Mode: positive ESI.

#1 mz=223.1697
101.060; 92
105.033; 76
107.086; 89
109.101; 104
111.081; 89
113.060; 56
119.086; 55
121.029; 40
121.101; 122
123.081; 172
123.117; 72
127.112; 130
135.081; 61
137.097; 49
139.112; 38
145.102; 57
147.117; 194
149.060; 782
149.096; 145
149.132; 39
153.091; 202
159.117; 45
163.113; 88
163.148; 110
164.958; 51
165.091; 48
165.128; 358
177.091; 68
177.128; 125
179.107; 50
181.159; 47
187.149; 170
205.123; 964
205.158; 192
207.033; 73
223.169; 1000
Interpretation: Likely formula C14H22O2 ([M+H]+, ion C14H23O2+). RT = 5.8 min.
Fragment ions: 223.169 = C14H23O2+ precursor | 205.158 = C14H21O+ (H2O lost) | 187.149 = C14H19+ (2 H2O lost) | 181.159 = C12H21O+ (C2H2O lost) | 179.107 = C11H15O2+ (C3H8 lost) | 177.128 = C12H17O+ (C2H6O lost) | 165.128 = C11H17O+ (C3H6O lost) | 165.091 = C10H13O2+ (C4H10 lost) | 163.148 = C12H19+ (C2H4O2 lost) | 163.113 = C11H15O+ (C3H8O lost) | 159.117 = C12H15+ (C2H8O2 lost) | 153.091 = C9H13O2+ (C5H10 lost) | 149.132 = C11H17+ (C3H6O2 lost) | 149.096 = C10H13O+ (C4H10O lost) | 147.117 = C11H15+ (C3H8O2 lost) | 145.102 = C11H13+ (C3H10O2 lost) | 137.097 = C9H13O+ (C5H10O lost) | 135.081 = C9H11O+ (C5H12O lost) | 127.112 = C8H15O+ (C6H8O lost) | 123.117 = C9H15+ | 123.081 = C8H11O+ | 121.101 = C9H13+ | 119.086 = C9H11+ | 113.060 = C6H9O2+ | 111.081 = C7H11O+ | 109.101 = C8H13+ | 107.086 = C8H11+ | 105.033 = C7H5O+ | 101.060 = C5H9O2+

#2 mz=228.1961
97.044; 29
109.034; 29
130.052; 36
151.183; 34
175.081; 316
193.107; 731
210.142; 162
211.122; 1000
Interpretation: Ion formula probably C13H26NO2+. A better scan would help confirm this. Much of the strong signal is not assigned to this ion. RT = 6.1 min

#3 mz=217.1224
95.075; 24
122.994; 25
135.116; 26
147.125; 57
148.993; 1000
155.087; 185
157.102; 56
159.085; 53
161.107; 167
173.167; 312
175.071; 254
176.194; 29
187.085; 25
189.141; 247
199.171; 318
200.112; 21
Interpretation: Composition C14H17O2+; not identified further. A better scan would help confirm this. Much of the strong signal is not assigned to this ion. RT = 6.1 min

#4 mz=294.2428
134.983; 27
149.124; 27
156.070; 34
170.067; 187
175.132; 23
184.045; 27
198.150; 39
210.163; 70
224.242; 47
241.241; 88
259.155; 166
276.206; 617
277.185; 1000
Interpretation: Ion formula probably C18H32NO2+. Much of the strong signal is not assigned to this ion. RT = 6.2 min

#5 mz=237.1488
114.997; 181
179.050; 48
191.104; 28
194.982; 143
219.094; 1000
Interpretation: Composition C14H21O3+; not identified further. A better scan would help confirm this. Much of the strong signal is not assigned to this ion. RT = 6.2 min

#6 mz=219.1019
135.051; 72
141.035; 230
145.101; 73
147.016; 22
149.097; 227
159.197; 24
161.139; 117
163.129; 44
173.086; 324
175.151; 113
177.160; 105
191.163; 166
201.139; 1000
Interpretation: Composition C13H15O3+; not identified further. A better scan would help confirm this. Much of the strong signal is not assigned to this ion. RT = 6.3 min

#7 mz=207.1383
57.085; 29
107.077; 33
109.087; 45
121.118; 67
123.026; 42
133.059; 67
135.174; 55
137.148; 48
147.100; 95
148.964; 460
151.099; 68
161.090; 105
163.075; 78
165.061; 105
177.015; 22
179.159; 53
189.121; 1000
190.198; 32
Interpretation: Ion formula probably C13H19O2+. A better scan would help confirm this. Much of the strong signal is not assigned to this ion. RT = 6.4 min

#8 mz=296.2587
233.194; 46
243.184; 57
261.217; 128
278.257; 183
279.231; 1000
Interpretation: Tentatively the lipid FA 18:3 (C18H30O2, [M+NH4]+). A better scan would help confirm this. RT = 6.8 min.
Fragment ions: 279.231 = C18H31O2+ (NH3 lost)

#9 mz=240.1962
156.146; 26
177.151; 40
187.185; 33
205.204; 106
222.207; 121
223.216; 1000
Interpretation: Composition C14H26NO2+; not identified further. A better scan would help confirm this. Much of the strong signal is not assigned to this ion. RT = 6.8 min

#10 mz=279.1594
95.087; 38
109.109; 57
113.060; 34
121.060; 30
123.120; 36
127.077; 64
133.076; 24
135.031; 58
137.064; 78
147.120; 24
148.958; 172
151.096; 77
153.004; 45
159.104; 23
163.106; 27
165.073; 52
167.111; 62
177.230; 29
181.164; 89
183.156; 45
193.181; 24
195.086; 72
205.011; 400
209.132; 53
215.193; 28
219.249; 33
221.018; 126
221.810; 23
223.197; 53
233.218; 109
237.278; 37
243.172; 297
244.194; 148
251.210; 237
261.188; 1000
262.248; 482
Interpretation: Composition C16H23O4+; not identified further. A better scan would help confirm this. Much of the strong signal is not assigned to this ion. RT = 6.9 min

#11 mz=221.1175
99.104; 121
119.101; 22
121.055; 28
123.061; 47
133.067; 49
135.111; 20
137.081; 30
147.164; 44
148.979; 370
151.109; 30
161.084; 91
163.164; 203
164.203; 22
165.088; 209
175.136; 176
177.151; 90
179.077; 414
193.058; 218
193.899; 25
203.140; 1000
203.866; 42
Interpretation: Composition C13H17O3+; not identified further. A better scan would help confirm this. Much of the strong signal is not assigned to this ion. RT = 7.0 min

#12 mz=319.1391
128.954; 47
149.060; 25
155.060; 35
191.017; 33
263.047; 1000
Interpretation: Ion formula probably C14H23O8+. This ion alone may not settle the call. Much of the strong signal is not assigned to this ion. RT = 7.0 min

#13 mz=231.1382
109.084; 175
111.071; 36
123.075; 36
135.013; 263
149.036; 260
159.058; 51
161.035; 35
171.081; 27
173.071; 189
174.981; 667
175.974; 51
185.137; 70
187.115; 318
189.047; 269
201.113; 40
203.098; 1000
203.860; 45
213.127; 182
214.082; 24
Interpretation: Ion formula probably C15H19O2+. Much of the strong signal is not assigned to this ion. RT = 7.0 min

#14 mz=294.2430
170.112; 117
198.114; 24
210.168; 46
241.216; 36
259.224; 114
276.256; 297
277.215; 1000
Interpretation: Ion formula probably C18H32NO2+. RT = 7.1 min

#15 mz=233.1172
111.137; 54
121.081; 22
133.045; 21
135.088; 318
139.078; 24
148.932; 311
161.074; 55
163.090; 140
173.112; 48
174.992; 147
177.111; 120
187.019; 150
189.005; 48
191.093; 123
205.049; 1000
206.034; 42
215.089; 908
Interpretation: Composition C14H17O3+; not identified further. A better scan would help confirm this. Much of the strong signal is not assigned to this ion. RT = 7.8 min

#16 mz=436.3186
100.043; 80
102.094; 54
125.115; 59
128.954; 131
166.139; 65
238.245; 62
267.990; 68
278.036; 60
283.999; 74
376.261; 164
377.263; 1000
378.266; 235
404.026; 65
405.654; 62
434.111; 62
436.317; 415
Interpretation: Ion formula probably C25H38N7+. This ion alone may not settle the call. Much of the strong signal is not assigned to this ion. RT = 8.0 min

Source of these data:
Source: Homo sapiens
Acquired on: LTQ Orbitrap Velos
Sample: treatment: icMERS-CoV infection; time: 3 hours; method: lipidomics, positive mode; material: Calu-3 2B4 cells
Study: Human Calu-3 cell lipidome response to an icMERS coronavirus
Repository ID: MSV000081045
